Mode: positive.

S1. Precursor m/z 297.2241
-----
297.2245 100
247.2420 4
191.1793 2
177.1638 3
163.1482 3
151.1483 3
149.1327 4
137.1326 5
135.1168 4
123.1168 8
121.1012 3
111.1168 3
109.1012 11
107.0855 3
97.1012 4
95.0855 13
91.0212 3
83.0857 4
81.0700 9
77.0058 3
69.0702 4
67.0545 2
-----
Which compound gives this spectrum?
Small ions: 163.1482 C12H19+, 151.1483 C11H19+, 149.1327 C11H17+, 137.1326 C10H17+, 135.1168 C10H15+, 123.1168 C9H15+, 121.1012 C9H13+, 111.1168 C8H15+, 109.1012 C8H13+, 107.0855 C8H11+, 97.1012 C7H13+, 95.0855 C7H11+, 83.0857 C6H11+, 81.0700 C6H9+, 69.0702 C5H9+, 67.0545 C5H7+. Candidate ion formulas, none certain: C18H33OS+ (score 0.17, explains 100%). tR 285 s.

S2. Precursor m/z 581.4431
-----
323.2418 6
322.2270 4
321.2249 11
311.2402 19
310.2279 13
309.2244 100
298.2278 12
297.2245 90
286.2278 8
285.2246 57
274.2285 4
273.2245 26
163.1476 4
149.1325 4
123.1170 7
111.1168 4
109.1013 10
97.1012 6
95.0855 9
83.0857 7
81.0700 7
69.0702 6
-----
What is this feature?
Small ions: 123.1170 C9H15+, 109.1013 C8H13+, 97.1012 C7H13+, 95.0855 C7H11+, 83.0857 C6H11+, 81.0700 C6H9+, 69.0702 C5H9+. tR 283 s.

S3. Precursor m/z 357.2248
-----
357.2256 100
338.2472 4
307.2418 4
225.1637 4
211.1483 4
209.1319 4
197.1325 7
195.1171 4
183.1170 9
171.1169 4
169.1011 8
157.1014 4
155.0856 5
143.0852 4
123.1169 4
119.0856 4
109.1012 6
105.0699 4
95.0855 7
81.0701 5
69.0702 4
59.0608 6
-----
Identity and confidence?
Small ions: 171.1169 C13H15+, 169.1011 C13H13+, 157.1014 C12H13+, 155.0856 C12H11+, 143.0852 C11H11+, 123.1169 C9H15+, 119.0856 C9H11+, 109.1012 C8H13+, 105.0699 C8H9+, 95.0855 C7H11+, 81.0701 C6H9+, 69.0702 C5H9+, 59.0608 C2H7N2+. tR 287 s.

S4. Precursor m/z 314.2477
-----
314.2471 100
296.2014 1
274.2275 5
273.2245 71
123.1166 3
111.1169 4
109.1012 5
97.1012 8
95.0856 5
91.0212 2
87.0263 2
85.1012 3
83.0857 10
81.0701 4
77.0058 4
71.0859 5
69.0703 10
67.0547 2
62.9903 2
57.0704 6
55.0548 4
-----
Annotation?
Ion formula probably C21H32NO+. This scan alone may not settle the call. tR 292 s.

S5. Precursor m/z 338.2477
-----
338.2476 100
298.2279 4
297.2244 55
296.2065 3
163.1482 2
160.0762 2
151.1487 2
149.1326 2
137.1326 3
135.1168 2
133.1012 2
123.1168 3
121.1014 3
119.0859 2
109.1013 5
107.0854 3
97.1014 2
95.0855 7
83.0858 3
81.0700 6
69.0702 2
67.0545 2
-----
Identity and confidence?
Ion formula probably C23H32NO+. tR 292 s.

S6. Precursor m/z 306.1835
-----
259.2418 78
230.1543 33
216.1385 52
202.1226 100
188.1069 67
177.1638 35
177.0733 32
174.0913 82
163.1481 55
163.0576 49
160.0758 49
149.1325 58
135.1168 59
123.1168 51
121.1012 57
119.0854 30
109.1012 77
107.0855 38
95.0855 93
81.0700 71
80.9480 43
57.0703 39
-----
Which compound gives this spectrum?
Small ions: 163.1481 C12H19+, 149.1325 C11H17+, 135.1168 C10H15+, 123.1168 C9H15+, 121.1012 C9H13+, 119.0854 C9H11+, 109.1012 C8H13+, 107.0855 C8H11+, 95.0855 C7H11+, 81.0700 C6H9+, 57.0703 C4H9+. tR 297 s.

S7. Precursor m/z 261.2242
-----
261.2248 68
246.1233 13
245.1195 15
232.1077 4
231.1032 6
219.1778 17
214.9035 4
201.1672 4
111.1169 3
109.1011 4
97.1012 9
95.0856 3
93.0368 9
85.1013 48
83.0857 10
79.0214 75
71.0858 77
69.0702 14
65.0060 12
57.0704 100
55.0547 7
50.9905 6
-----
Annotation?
Mass differences fit C3H6 to 219.1778. Small ions: 85.1013 C6H13+, 71.0858 C5H11+, 57.0704 C4H9+, 55.0547 C4H7+. Candidate ion formulas, none certain: C15H33OS+ (score 0.21, explains 83%). tR 295 s.

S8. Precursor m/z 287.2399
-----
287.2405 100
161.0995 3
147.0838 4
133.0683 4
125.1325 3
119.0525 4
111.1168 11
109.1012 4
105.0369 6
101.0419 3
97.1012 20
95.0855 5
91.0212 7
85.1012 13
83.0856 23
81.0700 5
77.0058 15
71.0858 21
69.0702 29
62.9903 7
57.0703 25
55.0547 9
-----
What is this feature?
Small ions: 125.1325 C9H17+, 111.1168 C8H15+, 97.1012 C7H13+, 85.1012 C6H13+, 83.0856 C6H11+, 81.0700 C6H9+, 71.0858 C5H11+, 69.0702 C5H9+, 57.0703 C4H9+, 55.0547 C4H7+. Candidate ion formulas, none certain: C17H35OS+ (score 0.18, explains 100%). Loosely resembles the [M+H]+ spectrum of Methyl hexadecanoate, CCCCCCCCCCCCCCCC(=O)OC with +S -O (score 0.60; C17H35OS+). tR 295 s.

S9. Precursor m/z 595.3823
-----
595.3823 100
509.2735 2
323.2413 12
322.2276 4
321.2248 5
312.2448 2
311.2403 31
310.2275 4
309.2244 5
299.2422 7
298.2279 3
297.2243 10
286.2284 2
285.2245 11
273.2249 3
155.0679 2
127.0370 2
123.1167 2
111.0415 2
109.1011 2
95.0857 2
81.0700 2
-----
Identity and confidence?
The ion is C31H56NaO9+. This ion alone may not settle the call. tR 285 s.

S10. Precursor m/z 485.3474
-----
447.3474 9
359.2066 9 <C18H31O7+>
291.2308 17
247.2058 19 <C17H27O+>
209.1174 13 <C12H17O3+>
177.1121 9
165.0912 34 <C10H13O2+>
163.1120 9 <C11H15O+>
147.0807 13 <C10H11O+>
133.0860 55
123.1170 17 <C9H15+>
121.0648 60 <C8H9O+>
119.0857 10 <C9H11+>
109.1013 9 <C8H13+>
93.0700 8 <C7H9+>
89.0598 100
85.1013 22 <C6H13+>
81.0699 15 <C6H9+>
80.9481 9
71.0858 41 <C5H11+>
69.0704 9 <C5H9+>
57.0704 23 <C4H9+>
-----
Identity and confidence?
[M+H]+ of C27H48O7; a weak lead is CCCCCCCCCc1ccc(OCCOCCOCCOCCOCCOCCO)cc1 or something close to it. Class: Phenol ethers. tR 288 s.
Chance of each structure for C27H48O7 [M+H]+: CCCCCCCCCc1ccc(OCCOCCOCCOCCOCCOCCO)cc1: 32% | CCCCCCC(C)(C)c1ccc(OCCOCCOCCOCCOCCOCCO)cc1: 12% | CCC(C)CCC(CC)c1ccc(OCCOCCOCCOCCOCCOCCO)cc1: 4% | something else: 52%

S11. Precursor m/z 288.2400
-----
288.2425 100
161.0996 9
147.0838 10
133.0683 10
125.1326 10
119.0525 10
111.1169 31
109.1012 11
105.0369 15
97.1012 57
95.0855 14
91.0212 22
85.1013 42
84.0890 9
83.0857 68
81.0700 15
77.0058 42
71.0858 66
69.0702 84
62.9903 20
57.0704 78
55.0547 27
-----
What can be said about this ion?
Small ions: 125.1326 C9H17+, 111.1169 C8H15+, 109.1012 C8H13+, 97.1012 C7H13+, 95.0855 C7H11+, 85.1013 C6H13+, 83.0857 C6H11+, 81.0700 C6H9+, 71.0858 C5H11+, 69.0702 C5H9+, 57.0704 C4H9+, 55.0547 C4H7+. tR 294 s.

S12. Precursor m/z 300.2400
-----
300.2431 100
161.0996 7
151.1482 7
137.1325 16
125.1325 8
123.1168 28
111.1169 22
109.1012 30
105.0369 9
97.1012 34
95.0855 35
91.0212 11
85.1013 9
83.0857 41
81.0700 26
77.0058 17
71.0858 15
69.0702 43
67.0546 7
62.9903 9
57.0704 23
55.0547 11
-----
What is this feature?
Small ions: 151.1482 C11H19+, 137.1325 C10H17+, 125.1325 C9H17+, 123.1168 C9H15+, 111.1169 C8H15+, 109.1012 C8H13+, 97.1012 C7H13+, 95.0855 C7H11+, 85.1013 C6H13+, 83.0857 C6H11+, 81.0700 C6H9+, 71.0858 C5H11+, 69.0702 C5H9+, 67.0546 C5H7+, 57.0704 C4H9+, 55.0547 C4H7+. tR 291 s.

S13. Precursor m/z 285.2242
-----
285.2246 100 <C17H33OS+ (precursor)>
151.1483 2 <C11H19+>
147.0839 2 <C7H15OS+>
137.1324 4 <C10H17+>
133.0682 2 <C6H13OS+>
125.1325 3 <C9H17+>
123.1168 8 <C9H15+>
111.1169 6 <C8H15+>
109.1012 12 <C8H13+>
105.0369 2 <C4H9OS+>
97.1012 11 <C7H13+>
95.0855 14 <C7H11+>
91.0212 3 <C3H7OS+>
83.0856 12 <C6H11+>
81.0700 10 <C6H9+>
77.0058 7 <C2H5OS+>
71.0858 3 <C5H11+>
69.0702 12 <C5H9+>
67.0545 3 <C5H7+>
62.9903 3 <CH3OS+>
57.0703 5 <C4H9+>
55.0547 3 <C4H7+>
-----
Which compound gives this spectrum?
C17H33OS+; most likely C17H32OS as [M+H]+. No structure assigned. tR 285 s.

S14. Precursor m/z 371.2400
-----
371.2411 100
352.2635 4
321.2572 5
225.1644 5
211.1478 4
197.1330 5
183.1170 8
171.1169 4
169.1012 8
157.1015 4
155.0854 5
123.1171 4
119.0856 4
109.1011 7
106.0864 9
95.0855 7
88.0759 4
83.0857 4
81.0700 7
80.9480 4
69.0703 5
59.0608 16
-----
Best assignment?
Small ions: 171.1169 C13H15+, 169.1012 C13H13+, 157.1015 C12H13+, 155.0854 C12H11+, 123.1171 C9H15+, 119.0856 C9H11+, 109.1011 C8H13+, 106.0864 C4H12NO2+, 95.0855 C7H11+, 88.0759 C4H10NO+, 83.0857 C6H11+, 81.0700 C6H9+, 69.0703 C5H9+, 59.0608 C2H7N2+. Candidate ion formulas, none certain: C16H31N6O4+ (score 0.24, explains 82%). tR 303 s.

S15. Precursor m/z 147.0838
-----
147.0839 100 <C7H15OS+ (precursor)>
123.9645 21
111.9947 2
105.9539 2
105.0372 1
104.9080 2
102.9895 3
97.1013 30 <C7H13+ (loss of H2OS)>
95.0856 7 <C7H11+ (loss of H4OS)>
91.0213 7 <C3H7OS+ (loss of C4H8)>
87.0264 6 <C4H7S+ (loss of C3H8O)>
85.1013 5 <C6H13+ (loss of CH2OS)>
83.0856 1
77.0058 38 <C2H5OS+ (loss of C5H10)>
73.0110 3 <C3H5S+ (loss of C4H10O)>
69.0702 7 <C5H9+ (loss of C2H6OS)>
67.0547 1
64.9276 3
62.9903 11 <CH3OS+ (loss of C6H12)>
61.0111 2 <C2H5S+ (loss of C5H10O)>
58.9954 2 <C2H3S+ (loss of C5H12O)>
55.0547 28 <C4H7+ (loss of C3H8OS)>
-----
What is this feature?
C7H15OS+; most likely C7H14OS as [M+H]+. No structure assigned. tR 287 s.

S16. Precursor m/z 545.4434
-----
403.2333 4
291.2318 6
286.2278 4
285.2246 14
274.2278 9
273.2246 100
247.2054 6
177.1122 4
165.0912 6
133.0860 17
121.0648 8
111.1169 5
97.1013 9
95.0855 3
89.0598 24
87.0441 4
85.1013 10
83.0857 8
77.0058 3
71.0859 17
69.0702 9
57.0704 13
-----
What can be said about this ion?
The ion at 273.2246 would be the monomer if this is a proton-bound dimer. Small ions: 165.0912 C10H13O2+, 133.0860 C6H13O3+, 121.0648 C8H9O+, 111.1169 C8H15+, 97.1013 C7H13+, 89.0598 C4H9O2+, 85.1013 C6H13+, 83.0857 C6H11+, 71.0859 C5H11+, 69.0702 C5H9+, 57.0704 C4H9+. Commonly read as 133.0860 (polyethylene glycol unit), 89.0598 (polyethylene glycol unit), though other structures fit. tR 283 s.

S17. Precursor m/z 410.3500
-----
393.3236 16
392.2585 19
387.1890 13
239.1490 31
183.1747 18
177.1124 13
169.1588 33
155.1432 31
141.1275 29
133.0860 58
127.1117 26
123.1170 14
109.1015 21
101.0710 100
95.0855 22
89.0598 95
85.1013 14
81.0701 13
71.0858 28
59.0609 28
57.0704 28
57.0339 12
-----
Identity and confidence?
Mass differences fit NH3 to 393.3236. Small ions: 169.1588 C11H21O+, 155.1432 C10H19O+, 141.1275 C9H17O+, 133.0860 C6H13O3+, 127.1117 C8H15O+, 123.1170 C9H15+, 109.1015 C8H13+, 101.0710 C4H9N2O+, 95.0855 C7H11+, 89.0598 C4H9O2+, 85.1013 C6H13+, 81.0701 C6H9+, 71.0858 C5H11+, 59.0609 C2H7N2+, 57.0704 C4H9+, 57.0339 C3H5O+. Commonly read as 133.0860 (polyethylene glycol unit), 89.0598 (polyethylene glycol unit), though other structures fit. tR 281 s.

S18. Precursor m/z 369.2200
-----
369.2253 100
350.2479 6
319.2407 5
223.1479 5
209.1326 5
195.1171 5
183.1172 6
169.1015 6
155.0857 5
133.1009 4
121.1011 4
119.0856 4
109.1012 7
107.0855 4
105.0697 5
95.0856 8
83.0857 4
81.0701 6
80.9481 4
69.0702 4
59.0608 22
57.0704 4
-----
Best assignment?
Small ions: 169.1015 C13H13+, 155.0857 C12H11+, 133.1009 C10H13+, 121.1011 C9H13+, 119.0856 C9H11+, 109.1012 C8H13+, 107.0855 C8H11+, 105.0697 C8H9+, 95.0856 C7H11+, 83.0857 C6H11+, 81.0701 C6H9+, 69.0702 C5H9+, 59.0608 C2H7N2+. Candidate ion formulas, none certain: C19H33N2O3S+ (score 0.21, explains 82%). tR 292 s.

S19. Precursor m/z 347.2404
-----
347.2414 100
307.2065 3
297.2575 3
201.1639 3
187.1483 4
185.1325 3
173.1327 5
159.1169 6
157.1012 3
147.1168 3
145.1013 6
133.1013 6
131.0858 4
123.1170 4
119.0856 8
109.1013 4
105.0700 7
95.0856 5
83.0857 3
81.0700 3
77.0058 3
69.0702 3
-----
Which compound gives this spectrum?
Small ions: 173.1327 C13H17+, 159.1169 C12H15+, 157.1012 C12H13+, 147.1168 C11H15+, 145.1013 C11H13+, 133.1013 C10H13+, 131.0858 C10H11+, 123.1170 C9H15+, 119.0856 C9H11+, 109.1013 C8H13+, 105.0700 C8H9+, 95.0856 C7H11+, 83.0857 C6H11+, 81.0700 C6H9+, 69.0702 C5H9+. tR 296 s.

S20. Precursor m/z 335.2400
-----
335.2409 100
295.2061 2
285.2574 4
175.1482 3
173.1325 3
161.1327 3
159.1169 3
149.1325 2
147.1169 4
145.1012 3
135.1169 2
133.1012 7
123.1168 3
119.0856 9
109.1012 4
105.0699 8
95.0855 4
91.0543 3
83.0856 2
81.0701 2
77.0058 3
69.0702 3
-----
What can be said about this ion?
Candidate ion formulas, none certain: C21H35OS+ (score 0.83, explains 96%). If C21H35OS+: assigned ions: 285.2574 C21H33+, 175.1482 C13H19+, 173.1325 C13H17+, 161.1327 C12H17+, 159.1169 C12H15+, 149.1325 C11H17+, 147.1169 C11H15+, 145.1012 C11H13+, 135.1169 C10H15+, 133.1012 C10H13+, 123.1168 C9H15+, 119.0856 C9H11+, 109.1012 C8H13+, 105.0699 C8H9+, 95.0855 C7H11+, 91.0543 C7H7+, 83.0856 C6H11+, 81.0701 C6H9+, 77.0058 C2H5OS+, 69.0702 C5H9+. tR 294 s.

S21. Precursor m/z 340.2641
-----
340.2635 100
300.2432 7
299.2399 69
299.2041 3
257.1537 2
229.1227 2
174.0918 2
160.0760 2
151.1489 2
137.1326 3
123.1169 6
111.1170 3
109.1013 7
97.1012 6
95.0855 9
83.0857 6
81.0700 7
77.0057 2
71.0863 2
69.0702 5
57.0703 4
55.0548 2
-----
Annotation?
Small ions: 123.1169 C9H15+, 109.1013 C8H13+, 97.1012 C7H13+, 95.0855 C7H11+, 83.0857 C6H11+, 81.0700 C6H9+, 69.0702 C5H9+, 57.0703 C4H9+. tR 303 s.

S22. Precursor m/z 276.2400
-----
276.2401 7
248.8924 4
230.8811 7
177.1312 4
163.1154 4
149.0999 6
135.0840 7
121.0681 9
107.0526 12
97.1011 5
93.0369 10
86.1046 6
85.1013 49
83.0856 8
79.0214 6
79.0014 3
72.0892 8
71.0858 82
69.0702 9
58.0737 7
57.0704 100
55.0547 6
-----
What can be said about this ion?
Small ions: 97.1011 C7H13+, 85.1013 C6H13+, 83.0856 C6H11+, 71.0858 C5H11+, 69.0702 C5H9+, 57.0704 C4H9+, 55.0547 C4H7+. tR 300 s.

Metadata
Source given for the study: environmental samples
Instrument: Q Exactive
Preparation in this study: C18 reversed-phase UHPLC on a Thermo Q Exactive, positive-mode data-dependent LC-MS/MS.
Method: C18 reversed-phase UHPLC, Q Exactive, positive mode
Study: EMP 500 Metabolomics
